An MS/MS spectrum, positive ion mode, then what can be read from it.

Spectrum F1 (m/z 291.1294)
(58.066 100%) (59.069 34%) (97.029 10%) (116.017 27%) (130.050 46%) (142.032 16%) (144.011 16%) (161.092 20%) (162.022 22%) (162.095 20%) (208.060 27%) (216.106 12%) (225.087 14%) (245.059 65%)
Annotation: Best ion formula, uncertain: C10H19N4O6+. This spectrum alone may not be enough to confirm it. The spectrum may be mixed. Observed at 640 s. Collision energy 30.

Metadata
Source: Mus musculus
Acquired on: Thermo Q Exactive HF-X Orbitrap
Genotype: wild type
Method: HILIC positive mode
Extract: acetonitrile/methanol/water 4/4/2
Material: Liver
Treatment: fed (control)
Data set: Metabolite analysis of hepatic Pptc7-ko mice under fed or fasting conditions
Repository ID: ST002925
